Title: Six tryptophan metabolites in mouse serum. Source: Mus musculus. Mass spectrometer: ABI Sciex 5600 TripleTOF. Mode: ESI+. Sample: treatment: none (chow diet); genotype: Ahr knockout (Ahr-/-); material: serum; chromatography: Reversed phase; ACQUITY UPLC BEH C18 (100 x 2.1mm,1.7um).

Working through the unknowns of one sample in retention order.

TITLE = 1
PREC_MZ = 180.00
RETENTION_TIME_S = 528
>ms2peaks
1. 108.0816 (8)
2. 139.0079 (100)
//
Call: Reads as inorganic or metal-containing ion. A better scan would help confirm this. Confidence 0.78.

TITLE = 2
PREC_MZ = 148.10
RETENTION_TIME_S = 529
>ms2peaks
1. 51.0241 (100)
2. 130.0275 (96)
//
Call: Reads as inorganic or metal-containing ion. A better scan would help confirm this. Confidence 0.75.

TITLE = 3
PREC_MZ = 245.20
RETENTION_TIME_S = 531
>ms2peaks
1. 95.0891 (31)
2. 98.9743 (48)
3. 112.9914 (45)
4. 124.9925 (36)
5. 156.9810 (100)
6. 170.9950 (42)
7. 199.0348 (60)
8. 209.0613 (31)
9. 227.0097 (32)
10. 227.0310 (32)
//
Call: Reads as inorganic or metal-containing ion. A better scan would help confirm this. Confidence 0.78.

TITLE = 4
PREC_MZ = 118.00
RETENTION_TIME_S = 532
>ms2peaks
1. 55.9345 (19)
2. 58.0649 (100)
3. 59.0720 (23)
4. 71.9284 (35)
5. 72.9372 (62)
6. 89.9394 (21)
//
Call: Reads as inorganic or metal-containing ion. Confidence 0.80.

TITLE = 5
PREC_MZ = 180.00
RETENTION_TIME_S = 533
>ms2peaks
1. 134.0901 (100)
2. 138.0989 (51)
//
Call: Reads as inorganic or metal-containing ion. A better scan would help confirm this. Confidence 0.78.

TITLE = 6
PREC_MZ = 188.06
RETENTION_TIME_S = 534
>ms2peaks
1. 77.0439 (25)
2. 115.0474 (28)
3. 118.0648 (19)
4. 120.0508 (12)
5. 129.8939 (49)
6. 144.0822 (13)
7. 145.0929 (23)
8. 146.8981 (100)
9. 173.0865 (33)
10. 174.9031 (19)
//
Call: Reads as inorganic or metal-containing ion. A better scan would help confirm this. Confidence 0.78.

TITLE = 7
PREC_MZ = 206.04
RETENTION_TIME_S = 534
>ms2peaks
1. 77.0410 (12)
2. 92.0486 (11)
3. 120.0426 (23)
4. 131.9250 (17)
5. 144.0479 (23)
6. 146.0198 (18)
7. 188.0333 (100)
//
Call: Reads as inorganic or metal-containing ion. A better scan would help confirm this. Confidence 0.78.

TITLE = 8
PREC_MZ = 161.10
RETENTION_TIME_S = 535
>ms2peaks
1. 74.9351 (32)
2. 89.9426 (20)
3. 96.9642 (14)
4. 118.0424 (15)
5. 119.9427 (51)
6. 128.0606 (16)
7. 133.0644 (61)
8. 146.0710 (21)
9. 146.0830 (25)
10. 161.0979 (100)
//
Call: Reads as inorganic or metal-containing ion. A better scan would help confirm this. Confidence 0.78.

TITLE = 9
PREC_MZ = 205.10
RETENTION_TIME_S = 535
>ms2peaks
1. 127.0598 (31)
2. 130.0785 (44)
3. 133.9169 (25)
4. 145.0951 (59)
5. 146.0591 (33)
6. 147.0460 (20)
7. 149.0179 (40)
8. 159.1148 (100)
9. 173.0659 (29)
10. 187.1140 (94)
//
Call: Unassigned.

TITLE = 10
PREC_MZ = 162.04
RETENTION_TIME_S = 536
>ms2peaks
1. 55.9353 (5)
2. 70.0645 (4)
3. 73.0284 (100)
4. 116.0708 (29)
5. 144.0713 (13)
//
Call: By mass alone: 73.0284 C3H5O2+.

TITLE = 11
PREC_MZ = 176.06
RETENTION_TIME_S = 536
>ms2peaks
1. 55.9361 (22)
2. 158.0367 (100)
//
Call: Reads as inorganic or metal-containing ion. A better scan would help confirm this. Confidence 0.78.

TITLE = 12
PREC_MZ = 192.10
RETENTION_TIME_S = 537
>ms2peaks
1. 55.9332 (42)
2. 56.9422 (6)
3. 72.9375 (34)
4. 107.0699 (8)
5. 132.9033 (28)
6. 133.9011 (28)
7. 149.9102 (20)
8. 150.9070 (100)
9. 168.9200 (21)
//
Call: Reads as inorganic or metal-containing ion. Confidence 0.80.

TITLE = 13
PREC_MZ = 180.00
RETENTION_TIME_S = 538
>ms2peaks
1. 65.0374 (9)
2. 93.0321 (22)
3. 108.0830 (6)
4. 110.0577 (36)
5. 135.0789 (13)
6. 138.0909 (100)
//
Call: Reads as inorganic or metal-containing ion. A better scan would help confirm this. Confidence 0.78.

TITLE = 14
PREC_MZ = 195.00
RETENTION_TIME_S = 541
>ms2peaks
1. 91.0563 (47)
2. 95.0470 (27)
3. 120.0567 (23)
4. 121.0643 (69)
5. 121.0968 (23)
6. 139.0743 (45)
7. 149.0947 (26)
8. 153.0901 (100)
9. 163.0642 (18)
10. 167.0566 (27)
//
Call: No annotation.

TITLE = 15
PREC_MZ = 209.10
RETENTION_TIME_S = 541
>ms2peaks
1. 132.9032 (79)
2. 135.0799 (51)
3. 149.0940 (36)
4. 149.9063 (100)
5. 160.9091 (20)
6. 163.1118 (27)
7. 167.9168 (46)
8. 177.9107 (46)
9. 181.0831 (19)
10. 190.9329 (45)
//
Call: Reads as inorganic or metal-containing ion. A better scan would help confirm this. Confidence 0.78.

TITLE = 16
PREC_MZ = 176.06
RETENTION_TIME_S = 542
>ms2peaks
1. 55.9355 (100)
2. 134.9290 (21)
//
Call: Reads as inorganic or metal-containing ion. A better scan would help confirm this. Confidence 0.78.

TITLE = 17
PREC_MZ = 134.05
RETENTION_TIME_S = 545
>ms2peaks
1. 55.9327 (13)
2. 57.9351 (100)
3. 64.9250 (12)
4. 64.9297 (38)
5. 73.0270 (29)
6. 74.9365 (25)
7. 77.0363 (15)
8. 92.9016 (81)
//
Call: Reads as inorganic or metal-containing ion. A better scan would help confirm this. Confidence 0.78.

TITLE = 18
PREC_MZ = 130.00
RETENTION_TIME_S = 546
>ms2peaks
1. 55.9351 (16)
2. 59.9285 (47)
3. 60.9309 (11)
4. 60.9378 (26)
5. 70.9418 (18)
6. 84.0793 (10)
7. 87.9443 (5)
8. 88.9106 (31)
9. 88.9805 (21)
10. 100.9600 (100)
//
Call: Reads as inorganic or metal-containing ion. Confidence 0.80.

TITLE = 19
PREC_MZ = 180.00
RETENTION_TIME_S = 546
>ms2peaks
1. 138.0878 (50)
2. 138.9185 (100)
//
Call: Reads as inorganic or metal-containing ion. A better scan would help confirm this. Confidence 0.78.

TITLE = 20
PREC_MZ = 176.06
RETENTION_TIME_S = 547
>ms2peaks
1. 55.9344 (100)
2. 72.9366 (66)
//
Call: Reads as inorganic or metal-containing ion. A better scan would help confirm this. Confidence 0.78.

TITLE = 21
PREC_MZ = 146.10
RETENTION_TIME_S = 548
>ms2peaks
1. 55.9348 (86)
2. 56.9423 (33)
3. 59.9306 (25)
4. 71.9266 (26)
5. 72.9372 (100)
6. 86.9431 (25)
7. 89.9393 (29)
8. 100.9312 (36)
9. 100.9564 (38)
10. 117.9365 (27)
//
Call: Reads as inorganic or metal-containing ion. Confidence 0.80.

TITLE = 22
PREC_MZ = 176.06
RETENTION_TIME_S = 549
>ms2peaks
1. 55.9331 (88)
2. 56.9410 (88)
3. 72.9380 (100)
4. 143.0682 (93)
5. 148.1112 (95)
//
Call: Reads as inorganic or metal-containing ion. A better scan would help confirm this. Confidence 0.78.

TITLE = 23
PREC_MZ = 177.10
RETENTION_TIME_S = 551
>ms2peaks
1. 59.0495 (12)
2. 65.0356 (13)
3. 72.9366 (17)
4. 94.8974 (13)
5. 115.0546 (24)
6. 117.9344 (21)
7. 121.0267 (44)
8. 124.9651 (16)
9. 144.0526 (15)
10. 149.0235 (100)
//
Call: Reads as inorganic or metal-containing ion. A better scan would help confirm this. Confidence 0.78.

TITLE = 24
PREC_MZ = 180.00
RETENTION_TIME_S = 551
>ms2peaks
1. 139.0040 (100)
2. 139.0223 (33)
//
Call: Reads as inorganic or metal-containing ion. A better scan would help confirm this. Confidence 0.78.

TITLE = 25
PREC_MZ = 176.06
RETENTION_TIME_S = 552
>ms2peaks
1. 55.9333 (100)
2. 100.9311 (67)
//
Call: Reads as inorganic or metal-containing ion. A better scan would help confirm this. Confidence 0.78.

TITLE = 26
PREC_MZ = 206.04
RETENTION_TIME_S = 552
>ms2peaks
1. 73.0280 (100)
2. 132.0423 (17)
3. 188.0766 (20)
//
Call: Reads as inorganic or metal-containing ion. A better scan would help confirm this. Confidence 0.78.

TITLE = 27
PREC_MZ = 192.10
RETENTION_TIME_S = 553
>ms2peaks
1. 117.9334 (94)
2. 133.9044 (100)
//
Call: Reads as inorganic or metal-containing ion. A better scan would help confirm this. Confidence 0.78.

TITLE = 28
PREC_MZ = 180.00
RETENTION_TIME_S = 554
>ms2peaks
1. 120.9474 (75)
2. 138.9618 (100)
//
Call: Reads as inorganic or metal-containing ion. A better scan would help confirm this. Confidence 0.78.

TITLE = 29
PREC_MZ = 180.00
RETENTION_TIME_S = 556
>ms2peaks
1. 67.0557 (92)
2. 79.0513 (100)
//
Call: Reads as inorganic or metal-containing ion. A better scan would help confirm this. Confidence 0.78.

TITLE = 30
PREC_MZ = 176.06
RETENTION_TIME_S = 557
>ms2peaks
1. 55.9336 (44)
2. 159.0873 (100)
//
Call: Reads as inorganic or metal-containing ion. A better scan would help confirm this. Confidence 0.78.
